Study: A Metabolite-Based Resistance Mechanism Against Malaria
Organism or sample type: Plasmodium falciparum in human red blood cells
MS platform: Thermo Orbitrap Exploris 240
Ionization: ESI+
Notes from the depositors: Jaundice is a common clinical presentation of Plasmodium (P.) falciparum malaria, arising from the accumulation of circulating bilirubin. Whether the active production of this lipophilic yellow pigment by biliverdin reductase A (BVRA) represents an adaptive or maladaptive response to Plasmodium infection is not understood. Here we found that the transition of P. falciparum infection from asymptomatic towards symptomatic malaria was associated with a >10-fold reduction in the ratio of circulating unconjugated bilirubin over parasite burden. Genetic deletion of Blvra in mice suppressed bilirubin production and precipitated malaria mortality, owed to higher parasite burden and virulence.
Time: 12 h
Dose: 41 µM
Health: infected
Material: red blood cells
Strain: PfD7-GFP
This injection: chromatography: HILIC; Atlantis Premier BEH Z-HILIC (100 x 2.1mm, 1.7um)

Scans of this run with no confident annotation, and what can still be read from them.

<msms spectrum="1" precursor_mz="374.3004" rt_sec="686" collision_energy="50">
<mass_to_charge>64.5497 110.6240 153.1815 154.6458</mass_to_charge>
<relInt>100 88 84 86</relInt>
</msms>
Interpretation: Tentative composition C19H40N3O4+. This scan alone may not settle the call. Much of the strong signal is not assigned to this ion. The spectrum may be mixed.

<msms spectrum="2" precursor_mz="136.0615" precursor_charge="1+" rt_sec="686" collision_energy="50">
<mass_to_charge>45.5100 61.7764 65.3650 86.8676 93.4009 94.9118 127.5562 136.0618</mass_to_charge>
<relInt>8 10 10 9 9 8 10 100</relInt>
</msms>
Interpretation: The ion is C5H6N5+. This scan alone may not settle the call.

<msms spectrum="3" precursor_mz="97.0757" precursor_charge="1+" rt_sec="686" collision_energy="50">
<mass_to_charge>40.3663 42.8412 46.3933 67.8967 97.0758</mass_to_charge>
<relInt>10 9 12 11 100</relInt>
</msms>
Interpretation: The ion is C5H9N2+. This scan alone may not settle the call.

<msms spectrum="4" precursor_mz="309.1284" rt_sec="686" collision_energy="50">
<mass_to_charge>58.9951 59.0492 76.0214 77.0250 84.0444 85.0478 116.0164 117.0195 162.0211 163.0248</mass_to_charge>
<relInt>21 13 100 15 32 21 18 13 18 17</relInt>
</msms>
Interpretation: Low-mass fragments fit 84.0444 C4H6NO+, 59.0492 C3H7O+. No formula scored well. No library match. The spectrum may be mixed.

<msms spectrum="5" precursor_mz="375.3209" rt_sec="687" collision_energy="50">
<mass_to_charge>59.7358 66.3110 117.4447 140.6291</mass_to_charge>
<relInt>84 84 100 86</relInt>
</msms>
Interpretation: Tentative composition C20H43N2O4+. This scan alone may not settle the call. Much of the strong signal is not assigned to this ion.

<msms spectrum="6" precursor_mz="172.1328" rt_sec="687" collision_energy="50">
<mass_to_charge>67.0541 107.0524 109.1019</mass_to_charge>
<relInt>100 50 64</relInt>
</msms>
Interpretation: The ion is C9H18NO2+. This scan alone may not settle the call. Confidence 0.97.
Peaks: 67.0541: C5H7+ | 109.1019: C8H13+ (loss of CH5NO2)

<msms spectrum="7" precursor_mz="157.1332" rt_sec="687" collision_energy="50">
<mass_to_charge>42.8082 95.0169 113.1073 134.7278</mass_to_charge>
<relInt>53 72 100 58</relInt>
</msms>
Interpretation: The ion is C8H17N2O+. This scan alone may not settle the call. Much of the strong signal is not assigned to this ion.

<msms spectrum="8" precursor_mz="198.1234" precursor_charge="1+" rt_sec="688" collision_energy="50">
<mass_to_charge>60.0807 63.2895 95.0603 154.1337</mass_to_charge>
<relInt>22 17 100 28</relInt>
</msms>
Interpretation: Likely Hercynine, C[N+](C)(C)C(Cc1cnc[nH]1)C(=O)[O-] (C9H15N3O2, [M+H]+). Class: Carboxylic acids and derivatives. Confidence 0.71.
Ranked candidates for C9H15N3O2 [M+H]+: Hercynine, C[N+](C)(C)C(Cc1cnc[nH]1)C(=O)[O-], p=71% | none of these, p=29%
Peaks: 60.0807: C3H10N+ protonated trimethylamine | 95.0603: C5H7N2+ | 154.1337: C8H16N3+ (loss of CO2)
